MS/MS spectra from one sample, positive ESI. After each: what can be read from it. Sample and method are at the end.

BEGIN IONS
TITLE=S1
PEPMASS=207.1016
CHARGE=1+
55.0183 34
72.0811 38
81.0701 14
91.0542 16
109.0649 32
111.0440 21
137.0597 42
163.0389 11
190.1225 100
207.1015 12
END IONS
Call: By mass alone: 137.0597 C8H9O2+, 111.0440 C6H7O2+, 109.0649 C7H9O+, 91.0542 C7H7+, 81.0701 C6H9+, 72.0811 C4H10N+, 55.0183 C3H3O+. Observed at 1.1 min.

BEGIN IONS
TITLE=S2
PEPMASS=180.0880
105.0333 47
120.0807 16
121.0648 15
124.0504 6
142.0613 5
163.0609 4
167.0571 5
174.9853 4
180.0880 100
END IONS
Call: Ion formula probably C7H10N5O+. The call may need more than this one scan. Observed at 1.6 min.

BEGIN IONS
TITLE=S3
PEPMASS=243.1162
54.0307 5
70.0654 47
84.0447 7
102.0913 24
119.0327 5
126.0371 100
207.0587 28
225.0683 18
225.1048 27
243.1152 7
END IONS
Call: Ion formula probably C11H19N2O2S+. Another ion of the same compound would help confirm this. Confidence 0.81. Observed at 2.3 min.
Annotated peaks: 70.0654 C4H8N+ loss of C7H11NO2S; 84.0447 C4H6NO+ loss of C7H13NOS; 102.0913 C5H12NO+ loss of C6H7NOS; 126.0371 C6H8NS+ loss of C5H11NO2; 225.1048 C11H17N2OS+ loss of H2O; 243.1152 C11H19N2O2S+ precursor

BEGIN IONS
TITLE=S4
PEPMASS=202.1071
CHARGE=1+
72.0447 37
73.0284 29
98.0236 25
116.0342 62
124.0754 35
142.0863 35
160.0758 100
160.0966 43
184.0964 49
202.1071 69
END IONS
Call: [M+H-H2O]+ of C9H17NO5, probably pantothenic acid, CC(C)(CO)C(O)C(=O)NCCC(=O)O. Confidence 0.76. Observed at 2.6 min.
Possible structures for C9H17NO5 [M+H-H2O]+ (probability): pantothenic acid, CC(C)(CO)C(O)C(=O)NCCC(=O)O: 76%; not listed: 24%
Annotated peaks: 72.0447 C3H6NO+ loss of C6H10O3; 73.0284 C3H5O2+ loss of C6H11NO2; 98.0236 C4H4NO2+ loss of C5H12O2; 116.0342 C4H6NO3+ from *C(=O)NCCC(=O)O; 124.0754 C7H10NO+ loss of C2H6O3; 142.0863 C7H12NO2+ loss of C2H4O2; 160.0966 C7H14NO3+ loss of C2H2O; 184.0964 C9H14NO3+ loss of H2O; 202.1071 C9H16NO4+ precursor

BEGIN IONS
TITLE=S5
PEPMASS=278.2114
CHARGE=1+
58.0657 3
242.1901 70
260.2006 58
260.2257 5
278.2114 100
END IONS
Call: C17H28NO2+; most likely C17H27NO2 as [M+H]+. No structure assigned. Confidence 0.79. Observed at 2.9 min.
Possible structures for C17H27NO2 [M+H]+ (probability): CC1=CC(=O)C23CCCN(C)CCCC2C(O)CC3C1: 10%; CC1CC(=O)C23CCCN(C)CCC=C2C(O)CC3C1: 7%; CC1CC(O)C23CC4CN(C)CCC4C2C(=O)CC3C1: 4%; CC1=CC(O)C23CCCN(C)CCC=C2C(O)CC3C1 (in silico): 3%; not listed: 76%
Annotated peaks: 58.0657 C3H8N+; 242.1901 C17H24N+ loss of 2 H2O; 260.2006 C17H26NO+ loss of H2O; 278.2114 C17H28NO2+ precursor

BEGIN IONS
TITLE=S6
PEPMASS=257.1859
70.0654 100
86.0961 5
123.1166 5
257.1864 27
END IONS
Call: C13H25N2O3+; most likely C13H24N2O3 as [M+H]+. No structure assigned. Confidence 0.76. Observed at 3.0 min.
Possible structures for C13H24N2O3 [M+H]+ (probability): CC(C)CC(CNC(=O)C1CCCN1)CC(=O)O: 11%; CCOC(=O)C(NC(=O)C1CCCN1)C(C)CC (in silico): 6%; not listed: 83%
Annotated peaks: 70.0654 C4H8N+ loss of C9H17NO3; 86.0961 C5H12N+ loss of C8H13NO3; 123.1166 C9H15+ loss of C4H10N2O3; 257.1864 C13H25N2O3+ precursor

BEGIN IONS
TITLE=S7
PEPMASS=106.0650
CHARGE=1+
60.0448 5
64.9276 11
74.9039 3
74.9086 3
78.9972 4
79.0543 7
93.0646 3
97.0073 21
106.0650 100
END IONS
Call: The ion is C7H8N+. Observed at 3.0 min.

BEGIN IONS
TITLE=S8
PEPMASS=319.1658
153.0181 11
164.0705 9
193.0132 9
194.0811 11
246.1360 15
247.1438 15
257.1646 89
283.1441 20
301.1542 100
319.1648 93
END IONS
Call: Ion formula probably C17H23N2O4+. Confidence 0.53. Observed at 3.1 min.
Possible structures for C17H22N2O4 [M+H]+ (probability): CCc1c(Cc2[nH]c(C(=O)O)c(C)c2CC)[nH]c(C(=O)O)c1C: 15%; Cc1[nH]c(C(=O)O)c(C)c1CCCc1c(C)[nH]c(C(=O)O)c1C: 4%; not listed: 81%
Annotated peaks: 153.0181 C7H5O4+ loss of C10H18N2; 164.0705 C9H10NO2+ loss of C8H13NO2; 194.0811 C10H12NO3+ loss of C7H11NO; 246.1360 C14H18N2O2+•; 247.1438 C14H19N2O2+ loss of C3H4O2; 257.1646 C16H21N2O+ loss of CH2O3; 283.1441 C17H19N2O2+ loss of 2 H2O; 301.1542 C17H21N2O3+ loss of H2O; 319.1648 C17H23N2O4+ precursor

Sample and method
Source given for the study: environmental samples
Instrument: Q Exactive
This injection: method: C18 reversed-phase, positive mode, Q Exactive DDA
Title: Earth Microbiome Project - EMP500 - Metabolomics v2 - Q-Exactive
